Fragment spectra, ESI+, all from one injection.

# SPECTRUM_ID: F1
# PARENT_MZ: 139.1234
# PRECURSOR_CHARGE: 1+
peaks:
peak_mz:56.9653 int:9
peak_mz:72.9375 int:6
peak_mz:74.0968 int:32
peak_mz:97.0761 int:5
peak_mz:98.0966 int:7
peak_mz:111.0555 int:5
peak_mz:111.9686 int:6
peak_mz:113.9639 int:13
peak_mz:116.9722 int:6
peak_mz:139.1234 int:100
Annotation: Best ion formula, uncertain: C8H15N2+. This scan alone may not settle the call. tR 248 s.

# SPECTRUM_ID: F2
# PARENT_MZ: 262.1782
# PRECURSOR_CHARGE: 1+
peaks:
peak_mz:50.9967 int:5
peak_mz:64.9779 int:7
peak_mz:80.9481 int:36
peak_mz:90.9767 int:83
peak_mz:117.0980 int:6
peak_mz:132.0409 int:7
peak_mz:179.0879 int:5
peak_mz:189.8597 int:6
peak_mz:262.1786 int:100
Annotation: Reads as inorganic or metal-containing ion. This scan alone may not settle the call. tR 256 s.

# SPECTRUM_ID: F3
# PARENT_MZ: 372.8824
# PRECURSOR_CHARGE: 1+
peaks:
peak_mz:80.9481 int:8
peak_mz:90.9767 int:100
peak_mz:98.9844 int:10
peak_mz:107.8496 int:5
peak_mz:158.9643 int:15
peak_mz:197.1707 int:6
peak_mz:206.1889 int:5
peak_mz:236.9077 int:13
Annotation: Reads as inorganic or metal-containing ion. tR 277 s.

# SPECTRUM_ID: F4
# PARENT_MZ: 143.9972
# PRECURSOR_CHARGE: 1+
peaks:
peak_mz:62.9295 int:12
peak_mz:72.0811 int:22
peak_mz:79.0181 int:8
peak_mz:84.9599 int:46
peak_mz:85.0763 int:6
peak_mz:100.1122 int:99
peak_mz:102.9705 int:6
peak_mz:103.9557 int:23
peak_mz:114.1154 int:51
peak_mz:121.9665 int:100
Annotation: By mass alone: 79.0181 C5H3O+. tR 281 s.

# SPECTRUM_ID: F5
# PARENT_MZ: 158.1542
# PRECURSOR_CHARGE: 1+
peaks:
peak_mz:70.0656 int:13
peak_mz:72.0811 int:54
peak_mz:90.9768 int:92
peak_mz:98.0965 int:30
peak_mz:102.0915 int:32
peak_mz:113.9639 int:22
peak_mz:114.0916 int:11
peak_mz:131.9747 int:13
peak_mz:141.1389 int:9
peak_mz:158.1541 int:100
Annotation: Peaks explained: 102.0915 C5H12NO+, 98.0965 C6H12N+, 72.0811 C4H10N+, 70.0656 C4H8N+. C9H20NO+; most likely C9H19NO as [M+H]+. No structure assigned. tR 266 s.

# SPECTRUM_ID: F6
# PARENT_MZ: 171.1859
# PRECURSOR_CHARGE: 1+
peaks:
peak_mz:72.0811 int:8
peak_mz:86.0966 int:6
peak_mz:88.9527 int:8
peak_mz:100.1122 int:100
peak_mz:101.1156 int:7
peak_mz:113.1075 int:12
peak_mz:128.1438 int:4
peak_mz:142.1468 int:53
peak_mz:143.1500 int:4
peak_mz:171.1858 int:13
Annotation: Assigned ions: 128.1438 C8H18N+, 113.1075 C6H13N2+, 100.1122 C6H14N+, 86.0966 C5H12N+, 72.0811 C4H10N+. C10H23N2+; most likely C10H22N2 as [M+H]+. No structure assigned. tR 240 s.
Candidates for C10H22N2 [M+H]+, with the chance of each: N,N,N',N'-tetraethylethene-1,2-diamine, CCN(C=CN(CC)CC)CC, p=0.17 | not listed, p=0.83

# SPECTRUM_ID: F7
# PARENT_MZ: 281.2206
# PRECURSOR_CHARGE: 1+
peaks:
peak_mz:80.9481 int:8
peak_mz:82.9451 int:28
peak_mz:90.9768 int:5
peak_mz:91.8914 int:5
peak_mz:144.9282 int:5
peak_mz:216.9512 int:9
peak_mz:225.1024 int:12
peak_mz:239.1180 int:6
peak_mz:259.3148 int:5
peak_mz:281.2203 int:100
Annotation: The ion is C14H30N2NaO2+. This ion alone may not settle the call. tR 264 s.

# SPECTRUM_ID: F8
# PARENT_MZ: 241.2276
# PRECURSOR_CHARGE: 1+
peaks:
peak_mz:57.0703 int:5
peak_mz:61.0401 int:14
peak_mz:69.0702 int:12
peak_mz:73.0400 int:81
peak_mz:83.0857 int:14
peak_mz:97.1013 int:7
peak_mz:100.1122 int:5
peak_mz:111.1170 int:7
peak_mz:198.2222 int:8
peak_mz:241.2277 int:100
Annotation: C14H29N2O+; most likely C14H28N2O as [M+H]+. No structure assigned. tR 258 s.
Candidates for C14H28N2O [M+H]+, with the chance of each: 4-undecylimidazolidin-2-one, CCCCCCCCCCCC1CNC(=O)N1, p=0.08 | 5,5-dipentyl-1,3-diazinan-2-one, CCCCCC1(CCCCC)CNC(=O)NC1, p=0.07 | 4,5,6-tri(propan-2-yl)-1,3-diazepan-2-one, CC(C)C1CNC(=O)NC(C(C)C)C1C(C)C, p=0.04 | CCCCCC1(CCCCC)CCNC(=O)N1 (in silico), p=0.03 | not listed, p=0.78

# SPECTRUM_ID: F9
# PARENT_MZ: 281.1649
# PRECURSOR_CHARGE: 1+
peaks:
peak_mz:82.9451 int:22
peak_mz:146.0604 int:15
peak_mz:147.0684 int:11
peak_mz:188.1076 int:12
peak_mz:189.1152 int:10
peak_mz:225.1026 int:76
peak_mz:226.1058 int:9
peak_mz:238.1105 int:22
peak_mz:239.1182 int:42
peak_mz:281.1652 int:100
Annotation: Fragments: 239.1182 C15H15N2O+, 225.1026 C14H13N2O+, 146.0604 C9H8NO+. Best ion formula, uncertain: C18H21N2O+. tR 268 s.

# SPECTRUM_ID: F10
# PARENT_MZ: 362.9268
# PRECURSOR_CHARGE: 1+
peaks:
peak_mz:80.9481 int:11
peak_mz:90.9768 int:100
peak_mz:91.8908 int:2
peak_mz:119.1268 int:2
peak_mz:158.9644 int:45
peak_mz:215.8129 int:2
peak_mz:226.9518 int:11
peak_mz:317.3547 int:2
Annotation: Reads as inorganic or metal-containing ion. tR 248 s.

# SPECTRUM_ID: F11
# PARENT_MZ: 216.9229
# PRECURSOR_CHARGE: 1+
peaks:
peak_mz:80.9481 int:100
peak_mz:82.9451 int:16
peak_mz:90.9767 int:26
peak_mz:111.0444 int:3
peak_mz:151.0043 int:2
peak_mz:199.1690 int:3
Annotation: Probably not a sample metabolite as such: salt cluster ion, C2O2ClF3Na3+. tR 265 s.

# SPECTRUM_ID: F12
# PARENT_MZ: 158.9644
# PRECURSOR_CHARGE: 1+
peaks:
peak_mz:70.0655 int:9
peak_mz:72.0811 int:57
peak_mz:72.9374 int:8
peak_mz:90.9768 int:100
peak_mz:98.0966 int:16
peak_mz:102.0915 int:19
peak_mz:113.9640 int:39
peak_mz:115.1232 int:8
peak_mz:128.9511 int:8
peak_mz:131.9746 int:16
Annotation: Reads as inorganic or metal-containing ion. This scan alone may not settle the call. tR 276 s.

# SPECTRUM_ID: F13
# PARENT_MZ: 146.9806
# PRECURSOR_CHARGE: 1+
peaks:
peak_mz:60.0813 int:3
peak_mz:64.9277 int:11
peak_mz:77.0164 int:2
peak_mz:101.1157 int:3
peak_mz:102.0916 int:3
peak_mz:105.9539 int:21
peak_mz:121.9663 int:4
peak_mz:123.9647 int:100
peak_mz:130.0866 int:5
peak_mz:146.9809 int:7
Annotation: Reads as inorganic or metal-containing ion. tR 275 s.

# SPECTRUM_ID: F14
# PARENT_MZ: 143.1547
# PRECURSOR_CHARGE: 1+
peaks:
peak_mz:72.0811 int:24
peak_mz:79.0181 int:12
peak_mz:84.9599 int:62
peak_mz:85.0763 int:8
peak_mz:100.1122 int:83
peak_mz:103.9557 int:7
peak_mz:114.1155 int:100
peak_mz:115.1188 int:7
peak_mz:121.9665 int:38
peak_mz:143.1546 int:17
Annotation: Fragment formulas: 100.1122 C6H14N+, 85.0763 C4H9N2+, 72.0811 C4H10N+. C8H19N2+; most likely C8H18N2 as [M+H]+. No structure assigned. tR 256 s.

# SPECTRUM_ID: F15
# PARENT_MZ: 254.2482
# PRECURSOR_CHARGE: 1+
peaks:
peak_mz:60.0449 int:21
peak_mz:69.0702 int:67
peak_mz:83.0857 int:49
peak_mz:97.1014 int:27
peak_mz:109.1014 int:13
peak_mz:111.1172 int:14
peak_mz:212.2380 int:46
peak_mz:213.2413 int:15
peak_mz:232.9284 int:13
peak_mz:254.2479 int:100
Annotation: Fragment formulas: 212.2380 C14H30N+, 97.1014 C7H13+, 83.0857 C6H11+, 69.0702 C5H9+. C16H32NO+; most likely C16H31NO as [M+H]+. No structure assigned. tR 266 s.
Candidates for C16H31NO [M+H]+, with the chance of each: N-[(E)-tetradec-2-enyl]acetamide, CCCCCCCCCCCC=CCNC(C)=O, p=0.22 | not listed, p=0.78

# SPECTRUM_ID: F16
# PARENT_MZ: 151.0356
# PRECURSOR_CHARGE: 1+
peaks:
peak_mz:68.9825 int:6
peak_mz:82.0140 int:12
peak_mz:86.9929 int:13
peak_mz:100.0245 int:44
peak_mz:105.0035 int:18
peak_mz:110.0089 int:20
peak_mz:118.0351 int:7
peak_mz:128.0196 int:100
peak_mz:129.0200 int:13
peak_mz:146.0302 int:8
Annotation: Probably not a sample metabolite as such: magnesium adduct ion, MgC5H7N2O2+. tR 249 s.

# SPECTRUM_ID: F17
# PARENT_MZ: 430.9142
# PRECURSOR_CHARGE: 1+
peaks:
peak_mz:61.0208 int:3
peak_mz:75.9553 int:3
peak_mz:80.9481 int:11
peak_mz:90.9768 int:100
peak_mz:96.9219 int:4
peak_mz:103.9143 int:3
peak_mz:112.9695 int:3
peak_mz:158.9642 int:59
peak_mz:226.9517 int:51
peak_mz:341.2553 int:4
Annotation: Probably not a sample metabolite as such: salt cluster ion, C6H6O12Na7+. tR 266 s.

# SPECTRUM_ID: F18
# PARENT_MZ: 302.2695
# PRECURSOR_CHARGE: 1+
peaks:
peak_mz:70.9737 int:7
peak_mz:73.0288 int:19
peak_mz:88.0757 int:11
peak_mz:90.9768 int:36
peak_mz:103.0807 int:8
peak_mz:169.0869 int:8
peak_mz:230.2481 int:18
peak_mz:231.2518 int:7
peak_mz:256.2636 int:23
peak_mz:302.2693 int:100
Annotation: Fragments: 256.2636 C16H34NO+, 230.2481 C14H32NO+, 88.0757 C4H10NO+, 73.0288 C3H5O2+. C17H36NO3+; most likely C17H35NO3 as [M+H]+. No structure assigned. tR 267 s.

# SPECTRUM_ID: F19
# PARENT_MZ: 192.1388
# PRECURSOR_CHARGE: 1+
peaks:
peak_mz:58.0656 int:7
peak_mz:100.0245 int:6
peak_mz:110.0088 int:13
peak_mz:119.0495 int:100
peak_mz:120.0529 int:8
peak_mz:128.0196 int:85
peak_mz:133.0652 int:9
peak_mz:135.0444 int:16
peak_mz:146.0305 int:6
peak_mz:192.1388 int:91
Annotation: Fragment formulas: 133.0652 C9H9O+, 119.0495 C8H7O+, 58.0656 C3H8N+. The ion is C12H18NO+. tR 239 s.

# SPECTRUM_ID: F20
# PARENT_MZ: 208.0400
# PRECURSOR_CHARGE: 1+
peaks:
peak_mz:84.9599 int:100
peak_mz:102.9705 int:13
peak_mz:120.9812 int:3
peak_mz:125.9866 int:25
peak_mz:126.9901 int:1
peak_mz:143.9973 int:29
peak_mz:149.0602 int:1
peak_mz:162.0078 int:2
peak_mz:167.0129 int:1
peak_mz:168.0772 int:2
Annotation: Probably not a sample metabolite as such: calcium adduct ion, CaC7H10N3O2+. tR 263 s.

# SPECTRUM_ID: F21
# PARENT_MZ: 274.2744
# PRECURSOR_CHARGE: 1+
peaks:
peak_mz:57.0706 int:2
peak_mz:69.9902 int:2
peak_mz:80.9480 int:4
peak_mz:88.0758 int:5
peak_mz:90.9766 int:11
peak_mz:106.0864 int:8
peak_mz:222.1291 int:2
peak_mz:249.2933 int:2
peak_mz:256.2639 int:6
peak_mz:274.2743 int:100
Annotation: The ion is C16H36NO2+. This scan alone may not settle the call. tR 276 s.

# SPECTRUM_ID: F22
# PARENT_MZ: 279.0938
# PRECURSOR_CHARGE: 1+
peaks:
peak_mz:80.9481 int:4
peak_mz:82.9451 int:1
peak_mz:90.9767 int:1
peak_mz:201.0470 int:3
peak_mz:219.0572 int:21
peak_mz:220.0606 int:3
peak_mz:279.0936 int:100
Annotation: Best ion formula, uncertain: C18H16OP+. tR 252 s.

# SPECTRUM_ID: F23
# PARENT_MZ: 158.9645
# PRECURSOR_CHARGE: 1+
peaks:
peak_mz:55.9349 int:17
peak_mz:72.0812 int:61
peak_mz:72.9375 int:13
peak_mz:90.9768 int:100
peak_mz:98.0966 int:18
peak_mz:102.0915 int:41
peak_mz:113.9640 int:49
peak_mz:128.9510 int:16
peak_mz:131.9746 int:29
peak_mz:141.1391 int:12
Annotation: Reads as inorganic or metal-containing ion. This scan alone may not settle the call. tR 245 s.

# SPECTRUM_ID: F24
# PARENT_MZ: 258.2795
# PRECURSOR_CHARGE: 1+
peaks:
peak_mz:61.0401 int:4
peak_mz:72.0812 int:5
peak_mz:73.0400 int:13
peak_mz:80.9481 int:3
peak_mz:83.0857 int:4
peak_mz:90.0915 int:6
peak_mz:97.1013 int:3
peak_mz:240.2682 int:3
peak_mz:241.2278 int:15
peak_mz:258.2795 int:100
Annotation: Best ion formula, uncertain: C16H36NO+. This scan alone may not settle the call. tR 269 s.

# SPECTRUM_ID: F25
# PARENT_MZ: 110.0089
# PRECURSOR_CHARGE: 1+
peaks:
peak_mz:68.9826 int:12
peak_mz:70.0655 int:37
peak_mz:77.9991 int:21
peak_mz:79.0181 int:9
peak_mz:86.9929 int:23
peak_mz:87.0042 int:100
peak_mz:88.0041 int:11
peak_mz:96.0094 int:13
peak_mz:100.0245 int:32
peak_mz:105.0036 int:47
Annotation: Probably not a sample metabolite as such: magnesium adduct ion, MgC3H4NO2+. tR 273 s.

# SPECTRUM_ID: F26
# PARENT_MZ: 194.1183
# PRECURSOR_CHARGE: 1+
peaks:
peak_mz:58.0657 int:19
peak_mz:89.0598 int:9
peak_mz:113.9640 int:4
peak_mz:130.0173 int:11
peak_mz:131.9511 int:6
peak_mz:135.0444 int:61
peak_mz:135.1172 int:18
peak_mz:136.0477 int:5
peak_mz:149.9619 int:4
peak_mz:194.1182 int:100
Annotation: Assigned ions: 135.1172 C10H15+, 135.0444 C8H7O2+, 58.0657 C3H8N+. Best ion formula, uncertain: C11H16NO2+. tR 271 s.
Candidates, with the chance of each: (3-carboxyphenyl)methyl-trimethylazanium, C[N+](C)(C)Cc1cccc(C(=O)O)c1 as [M]+, p=0.30 | (4-carboxyphenyl)methyl-trimethylazanium, C[N+](C)(C)Cc1ccc(C(=O)O)cc1 as [M]+, p=0.17 | 1,3-Benzodioxolylbutanamine, CCC(N)Cc1ccc2c(c1)OCO2 as [M+H]+, p=0.07 | not listed, p=0.46

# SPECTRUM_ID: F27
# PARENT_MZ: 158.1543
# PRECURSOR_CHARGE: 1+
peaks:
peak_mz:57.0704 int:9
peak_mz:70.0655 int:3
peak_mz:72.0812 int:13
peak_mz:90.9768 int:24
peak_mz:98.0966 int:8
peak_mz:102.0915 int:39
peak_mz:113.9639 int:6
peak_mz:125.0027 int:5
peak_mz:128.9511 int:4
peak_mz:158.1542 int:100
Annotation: Main product ions: 102.0915 C5H12NO+, 72.0812 C4H10N+. C9H20NO+; most likely C9H19NO as [M+H]+. No structure assigned. tR 245 s.
Candidates for C9H19NO [M+H]+, with the chance of each: N-(2-methylpropyl)pentanamide, CCCCC(=O)NCC(C)C, p=0.11 | 3-methyl-N-(2-methylpropyl)butanamide, CC(C)CNC(=O)CC(C)C, p=0.08 | N,N-dibutylformamide, CCCCN(C=O)CCCC, p=0.04 | not listed, p=0.77

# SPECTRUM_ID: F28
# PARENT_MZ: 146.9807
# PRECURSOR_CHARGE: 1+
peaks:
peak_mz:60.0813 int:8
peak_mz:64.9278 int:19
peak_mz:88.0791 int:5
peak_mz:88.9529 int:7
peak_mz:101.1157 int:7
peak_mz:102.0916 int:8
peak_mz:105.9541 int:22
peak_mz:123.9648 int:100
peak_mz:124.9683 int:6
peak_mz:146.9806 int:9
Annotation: Reads as inorganic or metal-containing ion. tR 244 s.

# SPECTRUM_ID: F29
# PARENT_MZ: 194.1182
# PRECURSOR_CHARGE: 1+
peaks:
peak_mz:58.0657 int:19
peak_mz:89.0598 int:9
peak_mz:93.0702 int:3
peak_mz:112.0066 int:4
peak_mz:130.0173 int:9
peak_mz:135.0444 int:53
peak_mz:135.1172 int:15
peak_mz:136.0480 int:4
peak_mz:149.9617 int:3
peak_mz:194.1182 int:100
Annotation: Main product ions: 135.0444 C8H7O2+, 58.0657 C3H8N+. Best ion formula, uncertain: C11H16NO2+. tR 239 s.
Candidates for C11H16NO2 [M]+, with the chance of each: (3-carboxyphenyl)methyl-trimethylazanium, C[N+](C)(C)Cc1cccc(C(=O)O)c1, p=0.38 | (4-carboxyphenyl)methyl-trimethylazanium, C[N+](C)(C)Cc1ccc(C(=O)O)cc1, p=0.05 | not listed, p=0.57

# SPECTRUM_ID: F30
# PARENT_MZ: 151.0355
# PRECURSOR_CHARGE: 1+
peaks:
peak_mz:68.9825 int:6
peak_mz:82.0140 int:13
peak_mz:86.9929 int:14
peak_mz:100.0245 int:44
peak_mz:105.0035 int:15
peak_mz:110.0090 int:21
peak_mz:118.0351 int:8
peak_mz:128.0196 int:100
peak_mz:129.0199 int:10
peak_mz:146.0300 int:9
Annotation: Probably not a sample metabolite as such: magnesium adduct ion, MgC5H7N2O2+. tR 281 s.

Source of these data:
Acquired on: Q Exactive
Sample metadata: run type: blank
Data set: U19 T1000 Serum Untargeted Metabolomics
MassIVE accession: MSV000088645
